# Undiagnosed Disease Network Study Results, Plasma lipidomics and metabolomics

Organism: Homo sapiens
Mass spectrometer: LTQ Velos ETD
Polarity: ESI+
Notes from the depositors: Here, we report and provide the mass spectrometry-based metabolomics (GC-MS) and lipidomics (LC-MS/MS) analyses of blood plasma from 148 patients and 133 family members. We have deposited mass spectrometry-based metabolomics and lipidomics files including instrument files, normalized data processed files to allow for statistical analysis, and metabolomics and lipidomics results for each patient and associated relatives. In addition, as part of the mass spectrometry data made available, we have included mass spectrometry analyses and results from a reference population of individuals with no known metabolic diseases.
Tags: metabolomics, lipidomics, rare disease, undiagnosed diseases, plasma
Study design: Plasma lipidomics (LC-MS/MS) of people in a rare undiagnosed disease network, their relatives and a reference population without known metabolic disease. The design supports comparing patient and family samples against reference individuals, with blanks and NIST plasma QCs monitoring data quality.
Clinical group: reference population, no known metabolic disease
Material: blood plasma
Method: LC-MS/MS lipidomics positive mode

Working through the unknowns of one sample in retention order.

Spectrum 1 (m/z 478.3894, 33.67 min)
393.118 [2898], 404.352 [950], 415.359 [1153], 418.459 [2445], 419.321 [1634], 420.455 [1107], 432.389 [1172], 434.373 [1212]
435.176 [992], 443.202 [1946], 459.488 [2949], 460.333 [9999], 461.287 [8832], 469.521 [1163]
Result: Tentative composition C29H52NO4+. This scan alone may not settle the call. Much of the strong signal is not assigned to this ion.

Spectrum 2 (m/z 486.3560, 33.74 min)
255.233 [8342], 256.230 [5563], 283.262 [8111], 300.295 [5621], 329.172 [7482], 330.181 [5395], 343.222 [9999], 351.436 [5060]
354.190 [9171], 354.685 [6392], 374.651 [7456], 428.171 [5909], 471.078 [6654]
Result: Tentative composition C30H48NO4+. This scan alone may not settle the call.

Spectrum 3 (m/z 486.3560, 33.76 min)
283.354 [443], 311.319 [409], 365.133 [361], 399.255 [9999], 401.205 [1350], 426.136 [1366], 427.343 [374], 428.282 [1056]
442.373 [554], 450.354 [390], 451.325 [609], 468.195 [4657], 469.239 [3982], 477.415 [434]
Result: Tentative composition C30H48NO4+. This scan alone may not settle the call.

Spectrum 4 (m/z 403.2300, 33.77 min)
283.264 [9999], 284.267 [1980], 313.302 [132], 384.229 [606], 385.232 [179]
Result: Candidate ion formulas, none certain: C24H35O3S+, score 0.38.

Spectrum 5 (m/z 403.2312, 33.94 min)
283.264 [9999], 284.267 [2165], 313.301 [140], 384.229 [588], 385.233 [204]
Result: Tentative composition C20H35O8+. This scan alone may not settle the call. (p = 0.64)

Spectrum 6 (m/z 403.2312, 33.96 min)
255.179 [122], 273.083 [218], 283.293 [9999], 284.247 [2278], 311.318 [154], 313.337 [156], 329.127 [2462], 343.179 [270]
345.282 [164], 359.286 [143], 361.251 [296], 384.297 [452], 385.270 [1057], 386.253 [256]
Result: Tentative composition C20H35O8+. This scan alone may not settle the call. Much of the strong signal is not assigned to this ion.

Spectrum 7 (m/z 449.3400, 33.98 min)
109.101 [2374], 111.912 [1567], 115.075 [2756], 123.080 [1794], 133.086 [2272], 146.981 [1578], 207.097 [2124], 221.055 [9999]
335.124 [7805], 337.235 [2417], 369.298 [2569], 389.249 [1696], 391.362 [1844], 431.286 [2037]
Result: Low-mass fragments fit 133.086 C6H13O3+, 109.101 C8H13+. Commonly read as 133.086 (polyethylene glycol unit), though other structures fit.
